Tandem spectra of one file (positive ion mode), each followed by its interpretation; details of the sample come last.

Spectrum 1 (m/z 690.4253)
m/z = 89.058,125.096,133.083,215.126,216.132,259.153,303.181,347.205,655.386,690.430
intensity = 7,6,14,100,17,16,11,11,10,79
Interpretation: C31H64NO15+; most likely C31H60O15 as [M+NH4]+. No structure assigned. This scan alone may not settle the call. It comes off at 4.2 min.
Ranked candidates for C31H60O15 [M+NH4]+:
  O=C(O)CCCCCCCC(=O)OCCOCCOCCOCCOCCOCCOCCOCCOCCOCCOCCO (in silico), p=0.16
  none of these, p=0.84
Peak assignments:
  690.430 C31H64NO15+ precursor
  655.386 C31H59O14+ loss of H2O + NH3
  347.205 C17H31O7+
  303.181 C15H27O6+
  259.153 C13H23O5+
  215.126 C11H19O4+
  125.096 C8H13O+

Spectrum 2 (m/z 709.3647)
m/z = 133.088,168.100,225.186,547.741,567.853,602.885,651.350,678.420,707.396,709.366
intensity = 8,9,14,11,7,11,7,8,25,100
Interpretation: Unknown. It comes off at 4.2 min.

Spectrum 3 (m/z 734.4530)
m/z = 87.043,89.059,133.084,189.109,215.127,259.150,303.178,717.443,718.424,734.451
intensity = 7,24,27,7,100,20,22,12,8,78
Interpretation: C33H68NO16+; most likely C33H64O16 as [M+NH4]+. No structure assigned. This scan alone may not settle the call. It comes off at 4.2 min.
Ranked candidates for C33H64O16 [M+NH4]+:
  O=C(O)CCCCCCCC(=O)OCCOCCOCCOCCOCCOCCOCCOCCOCCOCCOCCOCCO (in silico), p=0.16
  none of these, p=0.84
Peak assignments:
  734.451 C33H68NO16+ precursor
  718.424 C32H64NO16+ loss of CH4
  303.178 C15H27O6+
  215.127 C11H19O4+
  89.059 C4H9O2+
  87.043 C4H7O2+

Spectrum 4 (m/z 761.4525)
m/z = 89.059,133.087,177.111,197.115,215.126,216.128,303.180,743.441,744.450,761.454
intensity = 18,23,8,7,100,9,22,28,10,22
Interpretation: C35H69O17+; most likely C35H68O17 as [M+H]+. No structure assigned. This scan alone may not settle the call. It comes off at 4.2 min.
Ranked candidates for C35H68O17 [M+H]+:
  O=C(O)CCCCCCCC(=O)OCCOCCOCCOCCOCCOCCOCCOCCOCCOCCOCCOCCOCCO (in silico), p=0.13
  none of these, p=0.87
Peak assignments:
  761.454 C35H69O17+ precursor
  743.441 C35H67O16+ loss of H2O
  303.180 C15H27O6+
  215.126 C11H19O4+
  89.059 C4H9O2+

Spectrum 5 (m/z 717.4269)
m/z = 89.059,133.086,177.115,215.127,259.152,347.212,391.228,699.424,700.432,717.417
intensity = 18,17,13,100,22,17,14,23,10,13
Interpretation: C33H65O16+; most likely C33H64O16 as [M+H]+. No structure assigned. This scan alone may not settle the call. It comes off at 4.2 min.
Ranked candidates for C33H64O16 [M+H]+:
  O=C(O)CCCCCCCC(=O)OCCOCCOCCOCCOCCOCCOCCOCCOCCOCCOCCOCCO (in silico), p=0.19
  none of these, p=0.81
Peak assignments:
  717.417 C33H65O16+ precursor
  391.228 C26H31O3+
  215.127 C11H19O4+
  89.059 C4H9O2+

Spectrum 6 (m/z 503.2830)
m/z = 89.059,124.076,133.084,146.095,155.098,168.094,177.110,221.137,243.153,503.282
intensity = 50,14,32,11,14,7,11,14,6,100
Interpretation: Tentative composition C23H44NaO10+. This ion alone may not settle the call. It comes off at 4.2 min.

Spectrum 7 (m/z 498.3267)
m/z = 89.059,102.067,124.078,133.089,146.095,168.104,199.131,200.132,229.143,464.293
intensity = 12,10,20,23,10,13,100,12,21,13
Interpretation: Tentative composition C23H48NO10+. This scan alone may not settle the call. Much of the strong signal is not assigned to this ion. It comes off at 4.2 min.

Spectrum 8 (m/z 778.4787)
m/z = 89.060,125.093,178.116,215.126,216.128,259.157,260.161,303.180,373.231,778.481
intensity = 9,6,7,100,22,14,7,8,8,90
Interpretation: C35H72NO17+; most likely C35H68O17 as [M+NH4]+. No structure assigned. This scan alone may not settle the call. It comes off at 4.2 min.
Ranked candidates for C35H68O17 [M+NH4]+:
  O=C(O)CCCCCCCC(=O)OCCOCCOCCOCCOCCOCCOCCOCCOCCOCCOCCOCCOCCO (in silico), p=0.19
  none of these, p=0.81
Peak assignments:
  778.481 C35H72NO17+ precursor
  303.180 C15H27O6+
  259.157 C16H21NO2+•
  215.126 C11H19O4+
  89.060 C4H9O2+

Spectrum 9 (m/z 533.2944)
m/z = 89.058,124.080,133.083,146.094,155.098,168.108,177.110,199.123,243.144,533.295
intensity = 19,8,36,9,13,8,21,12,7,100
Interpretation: Tentative composition C26H45O11+. This scan alone may not settle the call. Much of the strong signal is not assigned to this ion. It comes off at 4.2 min.

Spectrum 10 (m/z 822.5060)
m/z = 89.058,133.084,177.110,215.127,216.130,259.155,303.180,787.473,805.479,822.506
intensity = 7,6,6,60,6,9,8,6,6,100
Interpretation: Tentative composition C37H76NO18+. This scan alone may not settle the call. It comes off at 4.2 min.
Ranked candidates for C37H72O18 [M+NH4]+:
  O=C(O)CCCCCCCC(=O)OCCOCCOCCOCCOCCOCCOCCOCCOCCOCCOCCOCCOCCOCCO (in silico), p=0.11
  none of these, p=0.89
Peak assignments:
  822.506 C37H76NO18+ precursor
  805.479 C37H73O18+ loss of NH3
  303.180 C15H27O6+
  259.155 C13H23O5+
  215.127 C11H19O4+

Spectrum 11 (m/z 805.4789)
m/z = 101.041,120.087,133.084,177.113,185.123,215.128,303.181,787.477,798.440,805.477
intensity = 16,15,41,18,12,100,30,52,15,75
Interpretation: Tentative composition C37H73O18+. This scan alone may not settle the call. It comes off at 4.2 min.

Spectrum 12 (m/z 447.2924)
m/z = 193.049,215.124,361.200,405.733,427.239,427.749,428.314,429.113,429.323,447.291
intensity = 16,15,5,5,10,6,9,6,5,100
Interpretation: Tentative composition C21H44NaO8+. This ion alone may not settle the call. It comes off at 4.3 min.

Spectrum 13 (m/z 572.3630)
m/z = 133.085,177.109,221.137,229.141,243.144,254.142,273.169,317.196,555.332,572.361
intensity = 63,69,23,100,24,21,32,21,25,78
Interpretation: Tentative composition C26H54NO12+. This scan alone may not settle the call. It comes off at 4.3 min.

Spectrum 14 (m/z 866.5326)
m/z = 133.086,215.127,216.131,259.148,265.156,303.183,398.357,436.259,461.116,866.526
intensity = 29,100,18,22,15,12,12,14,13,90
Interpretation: No confident match or formula. It comes off at 4.3 min.

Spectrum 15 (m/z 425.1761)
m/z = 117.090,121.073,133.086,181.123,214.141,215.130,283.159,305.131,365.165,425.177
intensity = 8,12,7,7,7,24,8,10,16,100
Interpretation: Tentative composition C19H30NaO9+. This scan alone may not settle the call. It comes off at 4.3 min.

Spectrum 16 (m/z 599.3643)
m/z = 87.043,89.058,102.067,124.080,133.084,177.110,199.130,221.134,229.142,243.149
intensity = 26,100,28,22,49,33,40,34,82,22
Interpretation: Tentative composition C28H55O13+. This scan alone may not settle the call. Much of the strong signal is not assigned to this ion. It comes off at 4.3 min.

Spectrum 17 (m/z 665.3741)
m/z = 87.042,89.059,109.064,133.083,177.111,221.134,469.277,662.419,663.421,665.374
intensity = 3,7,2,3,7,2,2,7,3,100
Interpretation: Low-mass fragments fit 89.059 C4H9O2+. It comes off at 4.3 min.

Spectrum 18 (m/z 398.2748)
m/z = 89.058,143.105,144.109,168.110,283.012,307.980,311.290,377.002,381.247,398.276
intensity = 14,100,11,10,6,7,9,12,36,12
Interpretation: Tentative composition C18H40NO8+. This scan alone may not settle the call. Much of the strong signal is not assigned to this ion. It comes off at 4.3 min.

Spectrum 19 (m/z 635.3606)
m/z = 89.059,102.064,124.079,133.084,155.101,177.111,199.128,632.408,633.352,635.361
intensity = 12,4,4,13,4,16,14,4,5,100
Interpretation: Tentative composition C29H56NaO13+. This ion alone may not settle the call. It comes off at 4.3 min.

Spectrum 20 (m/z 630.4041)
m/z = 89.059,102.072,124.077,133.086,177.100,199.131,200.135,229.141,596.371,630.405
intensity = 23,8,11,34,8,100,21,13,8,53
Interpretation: Tentative composition C29H60NO13+. This scan alone may not settle the call. It comes off at 4.4 min.

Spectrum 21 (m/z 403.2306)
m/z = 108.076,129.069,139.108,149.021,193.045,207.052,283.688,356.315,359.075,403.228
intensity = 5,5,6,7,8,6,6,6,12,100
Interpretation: Tentative composition C24H35O3S+. This scan alone may not settle the call. It comes off at 4.4 min.

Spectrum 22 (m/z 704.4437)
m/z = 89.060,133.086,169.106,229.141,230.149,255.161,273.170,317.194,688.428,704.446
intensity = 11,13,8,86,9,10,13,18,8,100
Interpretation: Tentative composition C32H66NO15+. The call may need more than this one scan. It comes off at 4.4 min.

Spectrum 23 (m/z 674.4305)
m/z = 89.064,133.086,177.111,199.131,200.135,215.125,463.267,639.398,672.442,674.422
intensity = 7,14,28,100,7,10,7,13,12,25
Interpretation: Tentative composition C31H64NO14+. This scan alone may not settle the call. It comes off at 4.4 min.
Peak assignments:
  199.131 C11H19O3+

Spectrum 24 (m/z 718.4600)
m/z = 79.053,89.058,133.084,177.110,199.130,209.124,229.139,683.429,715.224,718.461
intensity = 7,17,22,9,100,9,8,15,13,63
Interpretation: Tentative composition C33H68NO15+. This scan alone may not settle the call. Much of the strong signal is not assigned to this ion. It comes off at 4.4 min.

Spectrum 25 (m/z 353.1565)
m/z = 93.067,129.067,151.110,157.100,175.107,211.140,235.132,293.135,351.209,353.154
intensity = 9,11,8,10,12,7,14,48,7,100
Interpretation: Tentative composition C16H26NaO7+. It comes off at 4.4 min.

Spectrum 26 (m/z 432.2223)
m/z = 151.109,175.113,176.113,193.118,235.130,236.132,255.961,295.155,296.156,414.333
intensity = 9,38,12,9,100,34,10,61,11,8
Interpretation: Tentative composition C20H34NO9+. This scan alone may not settle the call. Much of the strong signal is not assigned to this ion. It comes off at 4.4 min.

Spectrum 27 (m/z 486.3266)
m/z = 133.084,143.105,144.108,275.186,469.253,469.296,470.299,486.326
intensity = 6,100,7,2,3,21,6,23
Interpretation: Tentative composition C22H48NO10+. This ion alone may not settle the call. It comes off at 4.4 min.

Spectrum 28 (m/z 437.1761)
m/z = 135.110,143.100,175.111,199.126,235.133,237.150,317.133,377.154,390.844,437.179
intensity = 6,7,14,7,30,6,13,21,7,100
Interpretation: Composition C20H30NaO9+; not identified further. This scan alone may not settle the call. It comes off at 4.4 min.

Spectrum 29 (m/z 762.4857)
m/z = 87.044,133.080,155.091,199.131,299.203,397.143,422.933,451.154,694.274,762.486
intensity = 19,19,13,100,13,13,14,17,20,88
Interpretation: Low-mass fragments fit 87.044 C4H7O2+. It comes off at 4.5 min.

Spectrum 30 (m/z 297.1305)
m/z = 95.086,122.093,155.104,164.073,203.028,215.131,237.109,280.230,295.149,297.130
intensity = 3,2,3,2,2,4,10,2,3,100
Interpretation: C13H22NaO6+; most likely C13H22O6 as [M+Na]+. No structure assigned. It comes off at 4.5 min.

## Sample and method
Species: Homo sapiens
Mass spectrometer: maXis impact HD
Method: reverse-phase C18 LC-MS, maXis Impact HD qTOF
Extract: 90% ethanol-water
Material: stool (fecal swab)
Data set: American Gut Phase 1 - Metabolomics
Keywords: human, stool, fecal, metabolome
